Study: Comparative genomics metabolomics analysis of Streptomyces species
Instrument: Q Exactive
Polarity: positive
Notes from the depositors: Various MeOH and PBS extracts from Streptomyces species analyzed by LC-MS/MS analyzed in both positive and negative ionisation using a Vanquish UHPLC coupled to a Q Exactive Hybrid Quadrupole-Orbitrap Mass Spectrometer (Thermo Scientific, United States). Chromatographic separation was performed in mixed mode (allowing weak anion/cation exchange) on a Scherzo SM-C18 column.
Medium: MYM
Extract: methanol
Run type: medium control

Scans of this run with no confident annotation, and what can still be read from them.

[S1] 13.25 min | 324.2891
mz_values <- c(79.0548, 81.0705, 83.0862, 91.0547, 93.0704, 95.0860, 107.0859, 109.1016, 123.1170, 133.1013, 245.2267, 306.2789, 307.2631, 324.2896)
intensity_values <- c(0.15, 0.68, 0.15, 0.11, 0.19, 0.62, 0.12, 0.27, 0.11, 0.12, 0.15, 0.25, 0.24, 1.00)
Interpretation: C20H38NO2+; most likely C20H37NO2 as [M+H]+. No structure assigned. Estimated probability 0.97.
Assigned peaks: 79.0548 = C6H7+; 81.0705 = C6H9+; 83.0862 = C6H11+; 91.0547 = C7H7+; 93.0704 = C7H9+; 95.0860 = C7H11+; 107.0859 = C8H11+; 109.1016 = C8H13+; 123.1170 = C9H15+; 133.1013 = C10H13+ (C10H25NO2 lost); 245.2267 = C18H29+ (C2H9NO2 lost); 306.2789 = C20H36NO+ (H2O lost); 307.2631 = C20H35O2+ (NH3 lost); 324.2896 = precursor

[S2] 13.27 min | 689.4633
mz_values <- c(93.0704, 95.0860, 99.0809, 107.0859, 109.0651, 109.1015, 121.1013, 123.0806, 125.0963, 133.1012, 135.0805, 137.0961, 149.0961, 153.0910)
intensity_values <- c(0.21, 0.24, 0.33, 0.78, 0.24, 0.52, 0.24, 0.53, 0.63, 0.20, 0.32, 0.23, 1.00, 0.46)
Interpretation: Composition C40H65O9+; not identified further. Estimated probability 0.94.
Assigned peaks: 93.0704 = C7H9+; 95.0860 = C7H11+; 99.0809 = C6H11O+; 107.0859 = C8H11+; 109.0651 = C7H9O+; 109.1015 = C8H13+; 121.1013 = C9H13+; 123.0806 = C8H11O+; 125.0963 = C8H13O+; 133.1012 = C10H13+; 135.0805 = C9H11O+; 137.0961 = C9H13O+; 149.0961 = C10H13O+; 153.0910 = C9H13O2+
Possible structures (probability): Nigericin, COC1CC(CC2CCC(C)C(C(C)C(=O)O)O2)OC2(OC(C)(C3CCC(C)(C4OC(C5OC(O)(CO)C(C)CC5C)CC4C)O3)CC2C)C1C as [M+H-2H2O]+ (0.29); COC1CC(CC2CCC(C)C(C(C)C(=O)O)O2)OC2(OC(C)(C3CCC(C)(C4OC(C5OC(C=O)C(C)CC5C)CC4C)O3)CC2C)C1C as [M+H-H2O]+ (0.05); none of these (0.66)

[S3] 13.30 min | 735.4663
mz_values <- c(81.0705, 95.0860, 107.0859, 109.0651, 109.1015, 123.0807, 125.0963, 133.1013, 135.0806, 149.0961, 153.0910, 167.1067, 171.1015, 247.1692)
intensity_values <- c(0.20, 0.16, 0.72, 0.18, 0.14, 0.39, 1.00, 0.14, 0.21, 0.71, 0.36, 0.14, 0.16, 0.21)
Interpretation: C41H67O11+; most likely C41H66O11 as [M+H]+. No structure assigned. Estimated probability 0.83.
Assigned peaks: 81.0705 = C6H9+; 95.0860 = C7H11+; 107.0859 = C8H11+; 109.0651 = C7H9O+; 109.1015 = C8H13+; 123.0807 = C8H11O+; 125.0963 = C8H13O+; 133.1013 = C10H13+; 135.0806 = C9H11O+; 149.0961 = C10H13O+; 153.0910 = C9H13O2+; 167.1067 = C10H15O2+; 171.1015 = C9H15O3+; 247.1692 = C16H23O2+

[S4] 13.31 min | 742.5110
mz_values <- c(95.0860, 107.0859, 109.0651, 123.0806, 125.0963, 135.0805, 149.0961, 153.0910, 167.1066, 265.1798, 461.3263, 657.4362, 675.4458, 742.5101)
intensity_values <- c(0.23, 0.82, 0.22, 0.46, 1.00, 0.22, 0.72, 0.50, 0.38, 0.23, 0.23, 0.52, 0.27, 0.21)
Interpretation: Tentatively Nigericin, COC1CC(CC2CCC(C)C(C(C)C(=O)O)O2)OC2(OC(C)(C3CCC(C)(C4OC(C5OC(O)(CO)C(C)CC5C)CC4C)O3)CC2C)C1C (C40H68O11, [M+NH4]+). Estimated probability 0.53.
Assigned peaks: 95.0860 = C7H11+; 107.0859 = C8H11+; 109.0651 = C7H9O+; 123.0806 = C8H11O+; 125.0963 = C8H13O+; 135.0805 = C9H11O+; 149.0961 = C10H13O+; 153.0910 = C9H13O2+; 167.1066 = C10H15O2+; 265.1798 = C16H25O3+; 461.3263 = C28H45O5+; 657.4362 = C39H61O8+ (CH11NO3 lost); 675.4458 = C39H63O9+ (CH9NO2 lost); 742.5101 = precursor
Possible structures for C40H68O11 [M+NH4]+ (probability): Nigericin, COC1CC(CC2CCC(C)C(C(C)C(=O)O)O2)OC2(OC(C)(C3CCC(C)(C4OC(C5OC(O)(CO)C(C)CC5C)CC4C)O3)CC2C)C1C (0.53); Abierixin, COC1CC(CC(O)CCC(C)C=C(C)C(=O)O)OC2(OC(C)(C3CCC(C)(C4OC(C5OC(O)(CO)C(C)CC5C)CC4C)O3)CC2C)C1C (0.12); CC1CC(C)C(O)(CO)OC1C1CC(C)C(C2(C)CCC(C3(C)CC(C)C4(OC(CC5CCC(C)C(C(C)C(=O)O)O5)CC(CO)C4C)O3)O2)O1 (0.04); none of these (0.31)

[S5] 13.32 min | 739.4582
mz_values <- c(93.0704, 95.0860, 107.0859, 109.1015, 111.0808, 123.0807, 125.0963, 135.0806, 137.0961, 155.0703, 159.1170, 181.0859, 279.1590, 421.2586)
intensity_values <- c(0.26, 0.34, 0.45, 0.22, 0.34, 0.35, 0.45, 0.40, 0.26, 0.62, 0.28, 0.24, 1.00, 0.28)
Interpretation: Low-mass fragments fit 159.1170 C12H15+, 155.0703 C8H11O3+, 137.0961 C9H13O+, 135.0806 C9H11O+, 125.0963 C8H13O+, 123.0807 C8H11O+, 111.0808 C7H11O+, 109.1015 C8H13+, 107.0859 C8H11+, 95.0860 C7H11+, 93.0704 C7H9+. Candidate ion formulas, none certain: C47H63O7+, score 0.16. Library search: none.

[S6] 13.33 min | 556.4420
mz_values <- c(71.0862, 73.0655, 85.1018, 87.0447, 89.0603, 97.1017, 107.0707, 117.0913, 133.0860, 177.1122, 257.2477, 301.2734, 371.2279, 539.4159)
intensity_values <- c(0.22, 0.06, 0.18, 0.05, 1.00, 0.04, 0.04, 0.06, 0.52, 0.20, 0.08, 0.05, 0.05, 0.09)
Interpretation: Tentatively Octaethylene glycol monododecyl ether, CCCCCCCCCCCCOCCOCCOCCOCCOCCOCCOCCOCCO or a related isomer (C28H58O9, [M+NH4]+). Likely class: Organooxygen compounds. Estimated probability 0.58.
Assigned peaks: 71.0862 = C5H11+; 73.0655 = C4H9O+; 85.1018 = C6H13+; 87.0447 = C4H7O2+; 89.0603 = C4H9O2+; 97.1017 = C7H13+; 107.0707 = C4H11O3+; 117.0913 = C6H13O2+; 133.0860 = C6H13O3+; 177.1122 = C8H17O4+; 257.2477 = C16H33O2+; 301.2734 = C18H37O3+; 371.2279 = C16H35O9+ (C12H27N lost); 539.4159 = C28H59O9+ (NH3 lost)
Possible structures for C28H58O9 [M+NH4]+ (probability): Octaethylene glycol monododecyl ether, CCCCCCCCCCCCOCCOCCOCCOCCOCCOCCOCCOCCO (0.58); none of these (0.42)

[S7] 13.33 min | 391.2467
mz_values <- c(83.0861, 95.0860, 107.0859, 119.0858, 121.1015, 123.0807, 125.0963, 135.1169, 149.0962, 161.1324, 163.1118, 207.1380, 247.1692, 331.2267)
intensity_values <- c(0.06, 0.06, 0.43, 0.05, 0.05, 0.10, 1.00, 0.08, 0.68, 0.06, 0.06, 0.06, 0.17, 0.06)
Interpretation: Ion formula probably C23H35O5+. Estimated probability 0.79.
Assigned peaks: 83.0861 = C6H11+; 95.0860 = C7H11+; 107.0859 = C8H11+; 119.0858 = C9H11+; 121.1015 = C9H13+; 123.0807 = C8H11O+; 125.0963 = C8H13O+; 135.1169 = C10H15+; 149.0962 = C10H13O+; 161.1324 = C12H17+; 163.1118 = C11H15O+; 207.1380 = C13H19O2+ (C10H16O3 lost); 247.1692 = C16H23O2+ (C7H12O3 lost); 331.2267 = C21H31O3+ (C2H4O2 lost)

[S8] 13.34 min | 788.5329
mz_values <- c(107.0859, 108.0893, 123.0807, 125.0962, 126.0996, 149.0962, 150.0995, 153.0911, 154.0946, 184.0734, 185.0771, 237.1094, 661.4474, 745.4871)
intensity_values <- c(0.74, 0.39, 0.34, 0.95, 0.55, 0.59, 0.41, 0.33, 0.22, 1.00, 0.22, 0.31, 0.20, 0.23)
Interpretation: Low-mass fragments fit 149.0962 C10H13O+, 125.0962 C8H13O+, 123.0807 C8H11O+, 107.0859 C8H11+. No formula scored well. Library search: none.

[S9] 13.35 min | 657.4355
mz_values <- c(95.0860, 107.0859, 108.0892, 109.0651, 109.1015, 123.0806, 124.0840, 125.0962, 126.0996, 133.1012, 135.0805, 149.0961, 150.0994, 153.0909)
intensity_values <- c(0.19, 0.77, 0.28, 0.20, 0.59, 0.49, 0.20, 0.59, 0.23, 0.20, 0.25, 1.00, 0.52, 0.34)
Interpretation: Tentatively C=CC=CCCC1OC2CCC3(C)OC4C(O)CC5(C)OC(CCC=C(C)C(C)=CC=O)C(C)CC5OC4CC3OC2CCC1(C)O or a related isomer (C39H60O8, [M+H]+). Estimated probability 0.51.
Assigned peaks: 95.0860 = C7H11+; 107.0859 = C8H11+; 109.0651 = C7H9O+; 109.1015 = C8H13+; 123.0806 = C8H11O+; 125.0962 = C8H13O+; 133.1012 = C10H13+; 135.0805 = C9H11O+; 149.0961 = C10H13O+; 153.0909 = C9H13O2+
Possible structures for C39H60O8 [M+H]+ (probability): C=CC=CCCC1OC2CCC3(C)OC4C(O)CC5(C)OC(CCC=C(C)C(C)=CC=O)C(C)CC5OC4CC3OC2CCC1(C)O (0.17); C=CC=CCCC1CC(C)(O)CC2OC3CC4OC5CC(C)C(CCC=C(C)C(C)=CC=O)OC5(C)CC(O)C4OC3(C)CCC2O1 (0.10); none of these (0.73)

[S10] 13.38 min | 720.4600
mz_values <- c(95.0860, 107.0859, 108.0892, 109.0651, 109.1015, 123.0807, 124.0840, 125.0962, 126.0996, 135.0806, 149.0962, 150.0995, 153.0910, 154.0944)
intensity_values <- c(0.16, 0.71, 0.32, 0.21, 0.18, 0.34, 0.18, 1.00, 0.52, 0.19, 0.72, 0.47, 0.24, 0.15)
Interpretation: Low-mass fragments fit 149.0962 C10H13O+, 135.0806 C9H11O+, 125.0962 C8H13O+, 123.0807 C8H11O+, 109.1015 C8H13+, 109.0651 C7H9O+, 107.0859 C8H11+, 95.0860 C7H11+. No formula scored well. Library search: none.

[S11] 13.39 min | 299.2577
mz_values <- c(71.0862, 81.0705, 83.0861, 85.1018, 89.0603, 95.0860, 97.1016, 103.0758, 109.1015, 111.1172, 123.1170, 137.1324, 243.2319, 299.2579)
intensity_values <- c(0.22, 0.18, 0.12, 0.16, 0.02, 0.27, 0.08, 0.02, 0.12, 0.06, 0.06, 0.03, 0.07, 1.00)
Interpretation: Tentatively the lipid MG 15:0 (C18H36O4, [M+H-H2O]+). Estimated probability 0.56.
Assigned peaks: 71.0862 = C5H11+; 81.0705 = C6H9+; 83.0861 = C6H11+; 85.1018 = C6H13+; 95.0860 = C7H11+; 97.1016 = C7H13+; 103.0758 = C5H11O2+ (C13H24O lost); 109.1015 = C8H13+ (C10H22O3 lost); 111.1172 = C8H15+ (C10H20O3 lost); 123.1170 = C9H15+ (C9H20O3 lost); 137.1324 = C10H17+ (C8H18O3 lost); 243.2319 = C15H31O2+ (C3H4O lost); 299.2579 = precursor

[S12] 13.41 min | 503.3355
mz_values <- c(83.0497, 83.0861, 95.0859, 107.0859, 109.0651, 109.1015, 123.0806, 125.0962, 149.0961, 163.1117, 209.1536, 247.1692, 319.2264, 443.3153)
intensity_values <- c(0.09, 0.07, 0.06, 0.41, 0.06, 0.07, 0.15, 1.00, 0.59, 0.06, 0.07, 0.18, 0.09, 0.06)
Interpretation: Ion formula probably C30H47O6+. This scan alone may not settle the call. Estimated probability 0.60.
Assigned peaks: 83.0497 = C5H7O+; 83.0861 = C6H11+; 95.0859 = C7H11+; 107.0859 = C8H11+; 109.0651 = C7H9O+; 109.1015 = C8H13+; 123.0806 = C8H11O+; 125.0962 = C8H13O+; 149.0961 = C10H13O+; 163.1117 = C11H15O+; 209.1536 = C13H21O2+; 247.1692 = C16H23O2+; 319.2264 = C20H31O3+ (C10H16O3 lost); 443.3153 = C28H43O4+ (C2H4O2 lost)

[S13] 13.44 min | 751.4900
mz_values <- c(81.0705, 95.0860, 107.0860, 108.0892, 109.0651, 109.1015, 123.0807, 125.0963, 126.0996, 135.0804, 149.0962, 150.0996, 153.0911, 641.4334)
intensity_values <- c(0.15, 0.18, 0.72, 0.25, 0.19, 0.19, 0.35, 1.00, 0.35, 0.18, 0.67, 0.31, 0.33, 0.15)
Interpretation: Ion formula probably C42H69O11+. What was isolated is the M+2 isotope of that ion. Estimated probability 0.79.

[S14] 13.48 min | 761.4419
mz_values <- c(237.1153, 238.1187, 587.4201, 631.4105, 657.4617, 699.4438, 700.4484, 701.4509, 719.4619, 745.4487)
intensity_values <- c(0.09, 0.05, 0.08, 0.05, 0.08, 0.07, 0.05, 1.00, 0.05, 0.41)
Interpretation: Ion formula probably C40H66NaO12+. This ion alone may not settle the call.

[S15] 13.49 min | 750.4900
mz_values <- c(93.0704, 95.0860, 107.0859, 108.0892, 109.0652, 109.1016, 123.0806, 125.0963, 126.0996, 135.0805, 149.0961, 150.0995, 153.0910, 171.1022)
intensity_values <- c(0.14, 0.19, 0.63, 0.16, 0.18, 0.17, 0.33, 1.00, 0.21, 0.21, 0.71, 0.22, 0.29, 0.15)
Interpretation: Low-mass fragments fit 171.1022 C9H15O3+, 149.0961 C10H13O+, 135.0805 C9H11O+, 125.0963 C8H13O+, 123.0806 C8H11O+, 109.1016 C8H13+, 109.0652 C7H9O+, 107.0859 C8H11+, 95.0860 C7H11+, 93.0704 C7H9+. No formula scored well. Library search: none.

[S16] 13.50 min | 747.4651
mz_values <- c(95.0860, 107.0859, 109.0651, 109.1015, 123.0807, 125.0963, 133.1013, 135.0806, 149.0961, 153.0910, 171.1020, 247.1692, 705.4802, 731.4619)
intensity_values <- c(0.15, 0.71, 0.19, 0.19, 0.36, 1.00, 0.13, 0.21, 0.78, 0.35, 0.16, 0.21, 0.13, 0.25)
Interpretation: Low-mass fragments fit 171.1020 C9H15O3+, 149.0961 C10H13O+, 135.0806 C9H11O+, 133.1013 C10H13+, 125.0963 C8H13O+, 123.0807 C8H11O+, 109.1015 C8H13+, 109.0651 C7H9O+, 107.0859 C8H11+, 95.0860 C7H11+. Candidate ion formulas, none certain: C40H68NaO11+, score 0.31. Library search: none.

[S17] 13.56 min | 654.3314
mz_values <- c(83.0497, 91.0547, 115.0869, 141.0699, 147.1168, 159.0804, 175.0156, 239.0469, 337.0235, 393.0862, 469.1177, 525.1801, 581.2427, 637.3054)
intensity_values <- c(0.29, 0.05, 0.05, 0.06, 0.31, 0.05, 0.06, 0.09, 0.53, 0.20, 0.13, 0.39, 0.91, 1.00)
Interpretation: Tentatively CC(C)(C)c1ccc(OP2(=O)OCC3(CO2)COP(=O)(Oc2ccc(C(C)(C)C)cc2C(C)(C)C)OC3)c(C(C)(C)C)c1 (C33H50O8P2, [M+NH4]+). Likely class: Organic phosphoric acids and derivatives. Estimated probability 0.65.
Assigned peaks: 83.0497 = C5H7O+; 91.0547 = C7H7+; 141.0699 = C11H9+; 147.1168 = C11H15+; 159.0804 = C11H11O+; 175.0156 = C6H8O4P+; 239.0469 = C11H12O4P+; 337.0235 = C11H15O8P2+; 393.0862 = C15H23O8P2+; 469.1177 = C21H27O8P2+ (C12H27N lost); 525.1801 = C25H35O8P2+ (C8H19N lost); 581.2427 = C29H43O8P2+ (C4H11N lost); 637.3054 = C33H51O8P2+ (NH3 lost)
Possible structures for C33H50O8P2 [M+NH4]+ (probability): CC(C)(C)c1ccc(OP2(=O)OCC3(CO2)COP(=O)(Oc2ccc(C(C)(C)C)cc2C(C)(C)C)OC3)c(C(C)(C)C)c1 (0.65); none of these (0.35)

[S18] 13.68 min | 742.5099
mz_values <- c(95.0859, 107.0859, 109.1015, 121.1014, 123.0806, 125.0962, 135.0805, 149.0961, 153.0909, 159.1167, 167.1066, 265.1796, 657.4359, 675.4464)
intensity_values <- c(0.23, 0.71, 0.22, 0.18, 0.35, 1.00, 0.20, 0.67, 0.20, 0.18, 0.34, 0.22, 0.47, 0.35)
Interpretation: Tentatively Nigericin, COC1CC(CC2CCC(C)C(C(C)C(=O)O)O2)OC2(OC(C)(C3CCC(C)(C4OC(C5OC(O)(CO)C(C)CC5C)CC4C)O3)CC2C)C1C (C40H68O11, [M+NH4]+). Estimated probability 0.53.
Assigned peaks: 95.0859 = C7H11+; 107.0859 = C8H11+; 109.1015 = C8H13+; 121.1014 = C9H13+; 123.0806 = C8H11O+; 125.0962 = C8H13O+; 135.0805 = C9H11O+; 149.0961 = C10H13O+; 153.0909 = C9H13O2+; 159.1167 = C12H15+; 167.1066 = C10H15O2+; 265.1796 = C16H25O3+; 657.4359 = C39H61O8+ (CH11NO3 lost); 675.4464 = C39H63O9+ (CH9NO2 lost)
Possible structures for C40H68O11 [M+NH4]+ (probability): Nigericin, COC1CC(CC2CCC(C)C(C(C)C(=O)O)O2)OC2(OC(C)(C3CCC(C)(C4OC(C5OC(O)(CO)C(C)CC5C)CC4C)O3)CC2C)C1C (0.53); Abierixin, COC1CC(CC(O)CCC(C)C=C(C)C(=O)O)OC2(OC(C)(C3CCC(C)(C4OC(C5OC(O)(CO)C(C)CC5C)CC4C)O3)CC2C)C1C (0.12); CC1CC(C)C(O)(CO)OC1C1CC(C)C(C2(C)CCC(C3(C)CC(C)C4(OC(CC5CCC(C)C(C(C)C(=O)O)O5)CC(CO)C4C)O3)O2)O1 (0.04); none of these (0.31)

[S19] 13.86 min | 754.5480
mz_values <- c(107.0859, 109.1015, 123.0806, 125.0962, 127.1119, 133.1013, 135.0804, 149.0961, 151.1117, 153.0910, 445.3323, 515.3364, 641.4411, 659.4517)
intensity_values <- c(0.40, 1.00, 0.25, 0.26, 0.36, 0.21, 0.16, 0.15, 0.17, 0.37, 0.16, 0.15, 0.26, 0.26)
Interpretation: Ion formula probably C42H76NO10+. Estimated probability 0.59.
Assigned peaks: 107.0859 = C8H11+; 109.1015 = C8H13+; 123.0806 = C8H11O+; 125.0962 = C8H13O+; 127.1119 = C8H15O+; 133.1013 = C10H13+; 135.0804 = C9H11O+; 149.0961 = C10H13O+; 151.1117 = C10H15O+; 153.0910 = C9H13O2+; 445.3323 = C28H45O4+; 641.4411 = C39H61O7+ (C3H15NO3 lost); 659.4517 = C39H63O8+ (C3H13NO2 lost)

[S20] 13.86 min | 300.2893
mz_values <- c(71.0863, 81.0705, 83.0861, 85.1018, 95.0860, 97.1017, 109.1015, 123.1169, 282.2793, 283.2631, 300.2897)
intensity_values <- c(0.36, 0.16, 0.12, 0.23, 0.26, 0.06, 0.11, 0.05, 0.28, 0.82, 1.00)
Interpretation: [M+H]+ of C18H37NO2; probably Palmitoylethanolamide, CCCCCCCCCCCCCCCC(=O)NCCO or a near isomer. Estimated probability 0.76.
Assigned peaks: 71.0863 = C5H11+; 81.0705 = C6H9+; 83.0861 = C6H11+; 85.1018 = C6H13+; 95.0860 = C7H11+; 97.1017 = C7H13+; 109.1015 = C8H13+ (C10H25NO2 lost); 123.1169 = C9H15+ (C9H23NO2 lost); 282.2793 = C18H36NO+ (H2O lost); 283.2631 = C18H35O2+ (NH3 lost); 300.2897 = precursor
Possible structures for C18H37NO2 [M+H]+ (probability): Palmitoylethanolamide, CCCCCCCCCCCCCCCC(=O)NCCO (0.76); 2-aminoethyl hexadecanoate, CCCCCCCCCCCCCCCC(=O)OCCN (0.04); none of these (0.20)

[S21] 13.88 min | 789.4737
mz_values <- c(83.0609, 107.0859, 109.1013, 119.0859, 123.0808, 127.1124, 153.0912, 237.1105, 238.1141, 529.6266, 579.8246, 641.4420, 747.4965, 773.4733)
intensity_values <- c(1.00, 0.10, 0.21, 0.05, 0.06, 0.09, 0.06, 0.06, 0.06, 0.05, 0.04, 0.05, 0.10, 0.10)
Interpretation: Low-mass fragments fit 153.0912 C9H13O2+, 127.1124 C8H15O+, 123.0808 C8H11O+, 109.1013 C8H13+, 107.0859 C8H11+, 83.0609 C4H7N2+. No formula scored well. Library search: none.

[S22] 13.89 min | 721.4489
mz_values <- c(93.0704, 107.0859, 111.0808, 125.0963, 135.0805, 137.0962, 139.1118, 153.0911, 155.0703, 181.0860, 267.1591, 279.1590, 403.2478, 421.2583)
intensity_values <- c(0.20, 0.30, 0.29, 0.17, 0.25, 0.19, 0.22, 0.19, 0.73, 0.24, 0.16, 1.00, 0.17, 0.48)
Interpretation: Ion formula probably C40H65O11+. Estimated probability 0.68.
Assigned peaks: 93.0704 = C7H9+; 107.0859 = C8H11+; 111.0808 = C7H11O+; 125.0963 = C8H13O+; 135.0805 = C9H11O+; 137.0962 = C9H13O+; 139.1118 = C9H15O+; 153.0911 = C9H13O2+; 155.0703 = C8H11O3+; 181.0860 = C10H13O3+; 267.1591 = C15H23O4+; 279.1590 = C16H23O4+; 403.2478 = C24H35O5+; 421.2583 = C24H37O6+

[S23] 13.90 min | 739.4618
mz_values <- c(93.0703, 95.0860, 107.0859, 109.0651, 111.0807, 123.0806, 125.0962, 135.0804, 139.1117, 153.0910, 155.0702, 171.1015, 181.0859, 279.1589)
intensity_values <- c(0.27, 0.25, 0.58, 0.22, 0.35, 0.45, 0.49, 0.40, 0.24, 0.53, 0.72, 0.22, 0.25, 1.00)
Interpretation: C40H67O12+; most likely C40H66O12 as [M+H]+. No structure assigned. Estimated probability 0.77.
Assigned peaks: 93.0703 = C7H9+; 95.0860 = C7H11+; 107.0859 = C8H11+; 109.0651 = C7H9O+; 111.0807 = C7H11O+; 123.0806 = C8H11O+; 125.0962 = C8H13O+; 135.0804 = C9H11O+; 139.1117 = C9H15O+; 153.0910 = C9H13O2+; 155.0702 = C8H11O3+; 171.1015 = C9H15O3+; 181.0859 = C10H13O3+; 279.1589 = C16H23O4+

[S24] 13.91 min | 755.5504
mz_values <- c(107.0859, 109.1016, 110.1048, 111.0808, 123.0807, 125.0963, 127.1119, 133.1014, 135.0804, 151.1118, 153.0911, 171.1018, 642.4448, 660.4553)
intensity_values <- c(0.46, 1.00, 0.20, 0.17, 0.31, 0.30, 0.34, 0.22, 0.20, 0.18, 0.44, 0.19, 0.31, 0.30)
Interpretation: Low-mass fragments fit 171.1018 C9H15O3+, 151.1118 C10H15O+, 135.0804 C9H11O+, 133.1014 C10H13+, 127.1119 C8H15O+, 125.0963 C8H13O+, 123.0807 C8H11O+, 111.0808 C7H11O+, 109.1016 C8H13+, 107.0859 C8H11+. No formula scored well. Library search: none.

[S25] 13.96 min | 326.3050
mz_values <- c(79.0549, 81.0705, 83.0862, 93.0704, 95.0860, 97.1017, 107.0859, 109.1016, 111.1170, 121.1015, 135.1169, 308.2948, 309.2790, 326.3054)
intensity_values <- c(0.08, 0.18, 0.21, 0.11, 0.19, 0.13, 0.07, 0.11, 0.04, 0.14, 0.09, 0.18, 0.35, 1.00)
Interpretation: Tentatively the lipid NAE 18:1 (C20H39NO2, [M+H]+). Estimated probability 0.53.
Assigned peaks: 79.0549 = C6H7+; 81.0705 = C6H9+; 83.0862 = C6H11+; 93.0704 = C7H9+; 95.0860 = C7H11+; 97.1017 = C7H13+; 107.0859 = C8H11+; 109.1016 = C8H13+; 111.1170 = C8H15+; 121.1015 = C9H13+; 135.1169 = C10H15+ (C10H25NO2 lost); 308.2948 = C20H38NO+ (H2O lost); 309.2790 = C20H37O2+ (NH3 lost); 326.3054 = precursor

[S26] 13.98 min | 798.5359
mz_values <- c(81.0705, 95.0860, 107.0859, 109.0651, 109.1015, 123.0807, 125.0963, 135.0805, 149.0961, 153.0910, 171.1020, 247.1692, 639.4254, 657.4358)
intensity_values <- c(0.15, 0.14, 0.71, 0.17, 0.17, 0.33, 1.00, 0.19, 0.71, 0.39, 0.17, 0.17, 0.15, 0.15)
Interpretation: Tentatively CCC(=O)OC1(CO)OC(C2CC(C)C(C3(C)CCC(C4(C)CC(C)C5(OC(CC6CCC(C)C(C(C)C(=O)O)O6)CC(OC)C5C)O4)O3)O2)C(C)CC1C or a related isomer (C43H72O12, [M+NH4]+). Estimated probability 0.51.
Assigned peaks: 81.0705 = C6H9+; 95.0860 = C7H11+; 107.0859 = C8H11+; 109.0651 = C7H9O+; 109.1015 = C8H13+; 123.0807 = C8H11O+; 125.0963 = C8H13O+; 135.0805 = C9H11O+; 149.0961 = C10H13O+; 153.0910 = C9H13O2+; 171.1020 = C9H15O3+; 247.1692 = C16H23O2+

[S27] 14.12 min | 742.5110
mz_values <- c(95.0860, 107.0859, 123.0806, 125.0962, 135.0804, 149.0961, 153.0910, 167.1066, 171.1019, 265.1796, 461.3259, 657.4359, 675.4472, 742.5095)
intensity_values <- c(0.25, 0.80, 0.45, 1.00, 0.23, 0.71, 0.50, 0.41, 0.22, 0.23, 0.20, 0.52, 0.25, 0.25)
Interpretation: Tentatively Nigericin, COC1CC(CC2CCC(C)C(C(C)C(=O)O)O2)OC2(OC(C)(C3CCC(C)(C4OC(C5OC(O)(CO)C(C)CC5C)CC4C)O3)CC2C)C1C (C40H68O11, [M+NH4]+). Estimated probability 0.53.
Assigned peaks: 95.0860 = C7H11+; 107.0859 = C8H11+; 123.0806 = C8H11O+; 125.0962 = C8H13O+; 135.0804 = C9H11O+; 149.0961 = C10H13O+; 153.0910 = C9H13O2+; 167.1066 = C10H15O2+; 171.1019 = C9H15O3+; 265.1796 = C16H25O3+; 461.3259 = C28H45O5+; 657.4359 = C39H61O8+ (CH11NO3 lost); 675.4472 = C39H63O9+ (CH9NO2 lost); 742.5095 = precursor
Possible structures for C40H68O11 [M+NH4]+ (probability): Nigericin, COC1CC(CC2CCC(C)C(C(C)C(=O)O)O2)OC2(OC(C)(C3CCC(C)(C4OC(C5OC(O)(CO)C(C)CC5C)CC4C)O3)CC2C)C1C (0.53); Abierixin, COC1CC(CC(O)CCC(C)C=C(C)C(=O)O)OC2(OC(C)(C3CCC(C)(C4OC(C5OC(O)(CO)C(C)CC5C)CC4C)O3)CC2C)C1C (0.12); CC1CC(C)C(O)(CO)OC1C1CC(C)C(C2(C)CCC(C3(C)CC(C)C4(OC(CC5CCC(C)C(C(C)C(=O)O)O5)CC(CO)C4C)O3)O2)O1 (0.04); none of these (0.31)

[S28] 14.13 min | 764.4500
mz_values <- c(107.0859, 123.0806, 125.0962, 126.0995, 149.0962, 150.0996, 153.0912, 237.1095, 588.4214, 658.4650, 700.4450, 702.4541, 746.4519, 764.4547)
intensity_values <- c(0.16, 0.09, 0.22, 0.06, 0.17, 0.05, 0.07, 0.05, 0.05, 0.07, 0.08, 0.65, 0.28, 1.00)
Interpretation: Low-mass fragments fit 153.0912 C9H13O2+, 149.0962 C10H13O+, 125.0962 C8H13O+, 123.0806 C8H11O+, 107.0859 C8H11+. No formula scored well. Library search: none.

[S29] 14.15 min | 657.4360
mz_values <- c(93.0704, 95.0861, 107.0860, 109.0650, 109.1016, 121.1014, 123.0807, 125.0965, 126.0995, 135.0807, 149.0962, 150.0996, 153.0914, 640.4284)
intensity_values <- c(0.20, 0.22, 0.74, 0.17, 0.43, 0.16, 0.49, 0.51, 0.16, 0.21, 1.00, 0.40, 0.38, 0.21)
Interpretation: Tentatively C=CC=CCCC1OC2CCC3(C)OC4C(O)CC5(C)OC(CCC=C(C)C(C)=CC=O)C(C)CC5OC4CC3OC2CCC1(C)O or a related isomer (C39H60O8, [M+H]+). Estimated probability 0.51.
Assigned peaks: 93.0704 = C7H9+; 95.0861 = C7H11+; 107.0860 = C8H11+; 109.0650 = C7H9O+; 109.1016 = C8H13+; 121.1014 = C9H13+; 123.0807 = C8H11O+; 125.0965 = C8H13O+; 135.0807 = C9H11O+; 149.0962 = C10H13O+; 153.0914 = C9H13O2+
Possible structures for C39H60O8 [M+H]+ (probability): C=CC=CCCC1OC2CCC3(C)OC4C(O)CC5(C)OC(CCC=C(C)C(C)=CC=O)C(C)CC5OC4CC3OC2CCC1(C)O (0.17); C=CC=CCCC1CC(C)(O)CC2OC3CC4OC5CC(C)C(CCC=C(C)C(C)=CC=O)OC5(C)CC(O)C4OC3(C)CCC2O1 (0.10); none of these (0.73)
